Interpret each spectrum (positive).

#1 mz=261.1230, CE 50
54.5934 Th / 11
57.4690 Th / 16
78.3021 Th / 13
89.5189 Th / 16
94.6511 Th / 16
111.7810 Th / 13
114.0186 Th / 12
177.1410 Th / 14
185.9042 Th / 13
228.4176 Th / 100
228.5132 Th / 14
Ion formula C14H17N2O3+; adduct and structure open. This scan alone may not settle the call. Much of the strong signal is not assigned to this ion. Retention 4.8 min.

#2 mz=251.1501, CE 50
50.1621 Th / 15
77.3634 Th / 15
86.0964 Th / 21 "C5H12N+"
96.3507 Th / 18
110.0713 Th / 100 "C5H8N3+"
116.7894 Th / 16
122.4439 Th / 18
228.4209 Th / 25
251.1512 Th / 23 "C12H19N4O2+ (precursor)"
Tentative composition C12H19N4O2+. Class: Carboxylic acids and derivatives. Retention 4.9 min.

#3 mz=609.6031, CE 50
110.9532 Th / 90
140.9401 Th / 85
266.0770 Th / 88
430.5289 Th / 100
Reads as inorganic or metal-containing ion. Retention 5.0 min.

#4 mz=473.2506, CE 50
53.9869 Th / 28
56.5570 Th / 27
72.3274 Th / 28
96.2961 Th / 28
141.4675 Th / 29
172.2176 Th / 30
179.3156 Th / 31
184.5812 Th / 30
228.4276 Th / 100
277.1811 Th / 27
Tentative composition C22H42KO8+. This ion alone may not settle the call. Much of the strong signal is not assigned to this ion. Retention 5.1 min.

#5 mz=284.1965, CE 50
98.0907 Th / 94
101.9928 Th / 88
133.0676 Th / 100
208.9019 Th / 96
Tentative composition C14H26N3O3+. This ion alone may not settle the call. Much of the strong signal is not assigned to this ion. Retention 5.1 min.

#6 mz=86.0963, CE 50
44.0495 Th / 35 "C2H6N+"
60.9928 Th / 10
61.3839 Th / 12
81.5349 Th / 10
86.0963 Th / 100 "C5H12N+ (precursor)"
Ion formula C5H12N+; adduct and structure open. This scan alone may not settle the call. Retention 4.9 min.
Possible structures for C5H11N [M+H]+ (probability): Piperidine, C1CCNCC1: 0.25; 3-methylbut-3-en-2-amine, C=C(C)C(C)N: 0.04; Cyclopentylamine, NC1CCCC1: 0.03; none of these: 0.68

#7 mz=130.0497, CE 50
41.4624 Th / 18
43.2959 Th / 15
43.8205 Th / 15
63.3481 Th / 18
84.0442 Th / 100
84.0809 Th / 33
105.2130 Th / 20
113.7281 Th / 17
Ion formula C5H8NO3+; adduct and structure open. Much of the strong signal is not assigned to this ion. Retention 5.0 min.

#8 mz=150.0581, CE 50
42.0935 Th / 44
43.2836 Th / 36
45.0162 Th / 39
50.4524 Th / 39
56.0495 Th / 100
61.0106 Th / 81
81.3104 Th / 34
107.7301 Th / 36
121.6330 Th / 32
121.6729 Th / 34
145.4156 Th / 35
C5H12NO2S+; most likely C5H11NO2S as [M+H]+. No structure assigned. Much of the strong signal is not assigned to this ion. Retention 4.7 min.

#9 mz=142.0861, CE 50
49.2817 Th / 25
49.7265 Th / 28
70.0652 Th / 100 "C4H8N+"
96.0807 Th / 47 "C6H10N+"
114.4454 Th / 29
142.0861 Th / 58 "C7H12NO2+ (precursor)"
Ion formula C7H12NO2+; adduct and structure open. Retention 5.0 min.
Possible structures for C7H11NO2 [M+H]+ (probability): CC1OC(=O)C2CCCN12: 0.14; none of these: 0.86

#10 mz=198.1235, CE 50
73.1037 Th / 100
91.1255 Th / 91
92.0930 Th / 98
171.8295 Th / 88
Tentative composition C9H16N3O2+. This ion alone may not settle the call. Much of the strong signal is not assigned to this ion. Retention 4.7 min.

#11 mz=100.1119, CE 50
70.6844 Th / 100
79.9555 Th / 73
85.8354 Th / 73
Tentative composition C6H14N+. May be an in-source fragment. The spectrum may be mixed. Retention 4.7 min.

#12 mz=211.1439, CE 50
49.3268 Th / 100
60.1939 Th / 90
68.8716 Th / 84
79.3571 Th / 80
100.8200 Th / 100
Ion formula C11H19N2O2+; adduct and structure open. This scan alone may not settle the call. Much of the strong signal is not assigned to this ion. Retention 4.8 min.

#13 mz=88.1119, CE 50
46.0650 Th / 100 "C2H8N+"
59.0077 Th / 49
Ion formula C5H14N+; adduct and structure open. Class: Organonitrogen compounds. This scan alone may not settle the call. Retention 4.8 min.

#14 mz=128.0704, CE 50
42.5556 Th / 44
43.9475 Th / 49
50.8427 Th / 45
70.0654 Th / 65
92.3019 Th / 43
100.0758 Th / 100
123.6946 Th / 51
Ion formula C6H10NO2+; adduct and structure open. Much of the strong signal is not assigned to this ion. Retention 4.7 min.

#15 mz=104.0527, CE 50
49.9787 Th / 49
56.0493 Th / 100 "C3H6N+"
60.0807 Th / 94 "C3H10N+"
C4H10NS+; most likely C4H9NS as [M+H]+. No structure assigned. The spectrum may be mixed. Retention 4.9 min.

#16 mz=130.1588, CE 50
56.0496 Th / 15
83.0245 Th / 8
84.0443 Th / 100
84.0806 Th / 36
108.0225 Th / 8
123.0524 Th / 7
Tentative composition C8H20N+. This scan alone may not settle the call. Much of the strong signal is not assigned to this ion. The spectrum may be mixed. Retention 4.7 min.

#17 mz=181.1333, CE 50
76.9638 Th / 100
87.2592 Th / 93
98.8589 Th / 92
Ion formula C10H17N2O+; adduct and structure open. May be an in-source fragment. Much of the strong signal is not assigned to this ion. Retention 4.7 min.

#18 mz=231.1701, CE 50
72.0805 Th / 100 "C4H10N+"
86.0966 Th / 65 "C5H12N+"
94.8615 Th / 18
198.1013 Th / 17
C11H23N2O3+; most likely C11H22N2O3 as [M+H]+. No structure assigned. Class: Carboxylic acids and derivatives. Retention 5.0 min.
Possible structures for C11H22N2O3 [M+H]+ (probability): Valylleucine, CC(C)CC(NC(=O)C(N)C(C)C)C(=O)O: 0.18; Leucylvaline, CC(C)CC(N)C(=O)NC(C(=O)O)C(C)C: 0.05; ValylIsoleucine, CCC(C)C(NC(=O)C(N)C(C)C)C(=O)O: 0.04; none of these: 0.73

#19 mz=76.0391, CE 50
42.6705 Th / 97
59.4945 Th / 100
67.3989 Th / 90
Tentative composition C2H6NO2+. This scan alone may not settle the call. Much of the strong signal is not assigned to this ion. Retention 4.8 min.

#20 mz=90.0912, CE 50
40.6035 Th / 13
44.0494 Th / 100 "C2H6N+"
61.2117 Th / 15
67.1040 Th / 14
68.3415 Th / 13
85.5377 Th / 13
Ion formula C4H12NO+; adduct and structure open. This ion alone may not settle the call. The spectrum may be mixed. Retention 4.9 min.

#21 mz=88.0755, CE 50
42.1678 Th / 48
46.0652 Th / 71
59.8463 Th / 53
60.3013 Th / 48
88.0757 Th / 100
Tentative composition C4H10NO+. This ion alone may not settle the call. The spectrum may be mixed. Retention 4.8 min.

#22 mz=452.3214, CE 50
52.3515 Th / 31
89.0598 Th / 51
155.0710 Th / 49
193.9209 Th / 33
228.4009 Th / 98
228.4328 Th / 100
Tentative composition C22H46NO8+. This scan alone may not settle the call. Much of the strong signal is not assigned to this ion. Retention 4.7 min.

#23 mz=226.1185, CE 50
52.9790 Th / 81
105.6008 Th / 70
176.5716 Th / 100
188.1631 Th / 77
Tentative composition C10H16N3O3+. This ion alone may not settle the call. Much of the strong signal is not assigned to this ion. The spectrum may be mixed. Retention 4.7 min.

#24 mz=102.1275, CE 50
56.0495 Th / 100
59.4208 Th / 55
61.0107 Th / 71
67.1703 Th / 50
Ion formula C6H16N+; adduct and structure open. This scan alone may not settle the call. Much of the strong signal is not assigned to this ion. Retention 4.8 min.

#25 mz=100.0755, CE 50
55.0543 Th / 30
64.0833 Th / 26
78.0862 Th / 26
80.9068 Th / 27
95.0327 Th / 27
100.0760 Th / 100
Ion formula C5H10NO+; adduct and structure open. Retention 4.8 min.

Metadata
MS platform: Thermo Orbitrap Exploris 240
Run type: blank
Run details: material: Bacterial cells
Study: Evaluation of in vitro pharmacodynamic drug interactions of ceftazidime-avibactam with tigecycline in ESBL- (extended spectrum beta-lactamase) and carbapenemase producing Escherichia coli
